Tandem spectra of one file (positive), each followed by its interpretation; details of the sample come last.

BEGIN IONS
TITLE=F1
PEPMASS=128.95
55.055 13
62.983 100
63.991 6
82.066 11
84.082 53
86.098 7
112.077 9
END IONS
No confident formula. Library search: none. RT = 18.3 min

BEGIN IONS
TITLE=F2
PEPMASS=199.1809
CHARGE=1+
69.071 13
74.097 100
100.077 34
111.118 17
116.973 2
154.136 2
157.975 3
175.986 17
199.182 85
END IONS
Small ions: 111.118 C8H15+, 100.077 C5H10NO+, 74.097 C4H12N+. No confident formula. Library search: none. RT = 18.5 min

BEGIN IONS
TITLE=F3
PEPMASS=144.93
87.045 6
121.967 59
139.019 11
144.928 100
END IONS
Likely inorganic or metal-containing ion. A better scan would help confirm this. RT = 18.4 min

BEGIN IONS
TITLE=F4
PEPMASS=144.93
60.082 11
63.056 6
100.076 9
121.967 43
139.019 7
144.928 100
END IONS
Likely inorganic or metal-containing ion. A better scan would help confirm this. RT = 18.2 min

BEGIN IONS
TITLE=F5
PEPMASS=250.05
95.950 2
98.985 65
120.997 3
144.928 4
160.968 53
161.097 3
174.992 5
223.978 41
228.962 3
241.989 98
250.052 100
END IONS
Likely inorganic or metal-containing ion. RT = 18.5 min

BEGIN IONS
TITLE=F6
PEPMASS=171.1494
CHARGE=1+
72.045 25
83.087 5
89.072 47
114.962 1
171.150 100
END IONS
Small ions: 89.072 C3H9N2O+, 83.087 C6H11+, 72.045 C3H6NO+. No confident formula. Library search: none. RT = 18.3 min

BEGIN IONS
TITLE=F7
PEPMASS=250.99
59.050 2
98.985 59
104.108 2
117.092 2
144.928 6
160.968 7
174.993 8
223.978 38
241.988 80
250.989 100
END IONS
Likely inorganic or metal-containing ion. RT = 18.2 min

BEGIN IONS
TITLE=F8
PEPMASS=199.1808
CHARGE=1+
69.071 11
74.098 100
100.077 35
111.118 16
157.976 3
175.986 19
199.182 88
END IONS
Small ions: 111.118 C8H15+, 100.077 C5H10NO+, 74.098 C4H12N+. No confident formula. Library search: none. RT = 18.3 min

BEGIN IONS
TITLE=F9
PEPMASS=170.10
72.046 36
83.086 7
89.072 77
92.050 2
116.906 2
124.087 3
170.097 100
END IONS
Small ions: 83.086 C6H11+. No confident formula. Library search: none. RT = 18.3 min

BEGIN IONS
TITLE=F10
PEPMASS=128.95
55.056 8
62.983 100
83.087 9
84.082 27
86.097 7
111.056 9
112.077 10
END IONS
No confident formula. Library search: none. RT = 18.5 min

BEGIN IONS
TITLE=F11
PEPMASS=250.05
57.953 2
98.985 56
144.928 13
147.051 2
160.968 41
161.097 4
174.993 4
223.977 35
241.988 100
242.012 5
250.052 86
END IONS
Likely inorganic or metal-containing ion. RT = 18.3 min

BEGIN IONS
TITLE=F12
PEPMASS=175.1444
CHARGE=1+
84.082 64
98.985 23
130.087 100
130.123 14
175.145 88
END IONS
Small ions: 130.123 C7H16NO+, 130.087 C6H12NO2+, 84.082 C5H10N+. Possible markers: 84.082 (lysine or pipecolate immonium). No confident formula. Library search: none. RT = 18.4 min

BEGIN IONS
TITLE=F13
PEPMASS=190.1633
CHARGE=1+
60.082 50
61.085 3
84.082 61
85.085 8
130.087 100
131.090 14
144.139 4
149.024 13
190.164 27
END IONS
The ion is C9H21N2O2+. Class: Carboxylic acids and derivatives. The selected precursor is its M+1 isotope peak. RT = 18.2 min

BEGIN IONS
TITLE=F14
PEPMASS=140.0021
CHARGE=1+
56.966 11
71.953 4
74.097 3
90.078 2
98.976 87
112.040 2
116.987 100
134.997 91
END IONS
Likely inorganic or metal-containing ion. RT = 18.4 min

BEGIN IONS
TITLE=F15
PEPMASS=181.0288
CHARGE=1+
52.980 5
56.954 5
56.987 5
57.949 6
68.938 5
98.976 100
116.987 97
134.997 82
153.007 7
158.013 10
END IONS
Reads as calcium adduct ion (CaC6H9N2O2+). RT = 18.6 min

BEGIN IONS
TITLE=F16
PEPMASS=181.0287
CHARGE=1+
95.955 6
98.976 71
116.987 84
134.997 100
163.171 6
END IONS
Likely inorganic or metal-containing ion. RT = 18.2 min

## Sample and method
Organism or sample type: Mycobacterium_sp
MS platform: Q Exactive
Preparation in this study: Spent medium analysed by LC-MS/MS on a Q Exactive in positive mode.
Strain: URHB0044
Method: Q Exactive, positive mode, LC-MS/MS
Material: spent medium
Treatment: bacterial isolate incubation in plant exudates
Title: Avena isolates exudates uptake
Keywords: Avena, isolates, exudates, uptake
MassIVE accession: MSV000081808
